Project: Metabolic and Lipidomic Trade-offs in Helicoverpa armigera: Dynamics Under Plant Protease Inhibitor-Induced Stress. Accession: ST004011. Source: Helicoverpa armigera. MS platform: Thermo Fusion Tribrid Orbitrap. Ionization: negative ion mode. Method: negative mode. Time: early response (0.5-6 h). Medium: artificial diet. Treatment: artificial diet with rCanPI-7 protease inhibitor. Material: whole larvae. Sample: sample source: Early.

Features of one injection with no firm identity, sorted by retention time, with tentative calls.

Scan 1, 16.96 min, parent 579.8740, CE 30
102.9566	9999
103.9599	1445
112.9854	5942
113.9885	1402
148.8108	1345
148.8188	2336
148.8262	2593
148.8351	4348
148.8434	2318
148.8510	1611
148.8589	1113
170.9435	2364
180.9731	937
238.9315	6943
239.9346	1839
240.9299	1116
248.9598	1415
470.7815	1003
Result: Likely inorganic or metal-containing ion.

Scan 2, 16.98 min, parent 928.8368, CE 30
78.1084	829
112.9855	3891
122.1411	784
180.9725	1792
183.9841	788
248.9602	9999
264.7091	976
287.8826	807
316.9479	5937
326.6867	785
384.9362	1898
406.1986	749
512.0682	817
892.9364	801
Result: Likely salt cluster ion: C14H10O24F6Na11-.

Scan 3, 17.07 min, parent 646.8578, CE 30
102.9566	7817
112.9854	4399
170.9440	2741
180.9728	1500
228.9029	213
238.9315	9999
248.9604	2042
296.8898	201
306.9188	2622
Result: Likely inorganic or metal-containing ion.

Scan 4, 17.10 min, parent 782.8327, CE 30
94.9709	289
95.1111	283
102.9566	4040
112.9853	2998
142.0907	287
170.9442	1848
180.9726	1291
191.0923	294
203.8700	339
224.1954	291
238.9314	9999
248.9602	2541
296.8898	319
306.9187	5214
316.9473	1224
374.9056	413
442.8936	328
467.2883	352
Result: Likely salt cluster ion: C11H11O22ClNa11-.

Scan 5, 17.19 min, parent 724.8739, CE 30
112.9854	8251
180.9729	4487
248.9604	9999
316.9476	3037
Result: Likely salt cluster ion: C11H7O18F6Na8-.

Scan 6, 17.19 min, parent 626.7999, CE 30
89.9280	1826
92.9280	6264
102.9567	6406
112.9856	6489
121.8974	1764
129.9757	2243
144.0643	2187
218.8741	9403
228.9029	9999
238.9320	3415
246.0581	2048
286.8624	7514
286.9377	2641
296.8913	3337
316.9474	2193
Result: Likely inorganic or metal-containing ion.

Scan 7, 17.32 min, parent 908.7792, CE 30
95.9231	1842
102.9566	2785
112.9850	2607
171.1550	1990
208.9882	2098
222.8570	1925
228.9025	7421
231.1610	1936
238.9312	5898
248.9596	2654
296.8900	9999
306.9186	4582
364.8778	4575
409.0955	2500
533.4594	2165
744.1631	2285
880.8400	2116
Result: Likely salt cluster ion: C12H12O24Cl2Na13-.

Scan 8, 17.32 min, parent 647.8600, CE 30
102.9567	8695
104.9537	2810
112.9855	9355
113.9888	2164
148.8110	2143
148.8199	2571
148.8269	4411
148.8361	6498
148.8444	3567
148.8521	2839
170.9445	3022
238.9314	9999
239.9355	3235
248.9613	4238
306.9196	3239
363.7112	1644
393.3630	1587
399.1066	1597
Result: Likely inorganic or metal-containing ion.

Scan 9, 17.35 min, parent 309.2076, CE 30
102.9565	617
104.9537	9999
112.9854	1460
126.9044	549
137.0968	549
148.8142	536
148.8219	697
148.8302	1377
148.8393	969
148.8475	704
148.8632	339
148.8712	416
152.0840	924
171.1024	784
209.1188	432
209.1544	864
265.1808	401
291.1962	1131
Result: Ion formula C18H29O4-; adduct and structure open. Much of the strong signal is not assigned to this ion. The spectrum may be mixed.

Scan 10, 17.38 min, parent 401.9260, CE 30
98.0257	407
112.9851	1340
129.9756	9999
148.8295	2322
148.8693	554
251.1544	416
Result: Likely inorganic or metal-containing ion.

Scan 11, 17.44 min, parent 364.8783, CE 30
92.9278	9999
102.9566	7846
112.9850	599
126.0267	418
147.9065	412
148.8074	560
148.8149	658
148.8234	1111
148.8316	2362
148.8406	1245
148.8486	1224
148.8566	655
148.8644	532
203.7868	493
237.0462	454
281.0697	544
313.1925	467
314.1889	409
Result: Likely inorganic or metal-containing ion.

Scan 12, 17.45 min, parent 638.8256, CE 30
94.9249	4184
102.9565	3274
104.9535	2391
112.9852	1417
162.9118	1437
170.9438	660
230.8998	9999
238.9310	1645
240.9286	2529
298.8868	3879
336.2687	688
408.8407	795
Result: Likely inorganic or metal-containing ion.

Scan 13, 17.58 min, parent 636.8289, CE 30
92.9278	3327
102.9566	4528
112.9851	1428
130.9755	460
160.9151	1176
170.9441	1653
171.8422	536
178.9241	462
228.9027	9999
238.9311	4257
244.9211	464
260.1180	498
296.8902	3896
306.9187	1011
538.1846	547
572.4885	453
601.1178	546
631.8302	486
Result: Likely inorganic or metal-containing ion.

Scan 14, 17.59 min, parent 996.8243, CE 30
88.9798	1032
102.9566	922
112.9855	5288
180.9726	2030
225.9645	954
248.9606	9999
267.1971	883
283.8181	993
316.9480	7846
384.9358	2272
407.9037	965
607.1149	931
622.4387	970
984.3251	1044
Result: Likely salt cluster ion: C15H11O26F6Na12-.

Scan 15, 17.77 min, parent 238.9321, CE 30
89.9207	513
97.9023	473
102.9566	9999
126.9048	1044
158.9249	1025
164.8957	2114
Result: Likely inorganic or metal-containing ion. This scan alone may not settle the call.

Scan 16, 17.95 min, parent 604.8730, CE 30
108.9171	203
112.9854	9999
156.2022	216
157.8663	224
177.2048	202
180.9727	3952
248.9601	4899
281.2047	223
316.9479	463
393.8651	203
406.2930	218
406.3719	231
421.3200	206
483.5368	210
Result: Likely inorganic or metal-containing ion.

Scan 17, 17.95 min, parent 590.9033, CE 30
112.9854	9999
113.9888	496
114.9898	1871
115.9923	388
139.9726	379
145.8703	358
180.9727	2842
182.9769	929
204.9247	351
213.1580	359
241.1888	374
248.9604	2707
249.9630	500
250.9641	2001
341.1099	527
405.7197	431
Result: Likely inorganic or metal-containing ion.
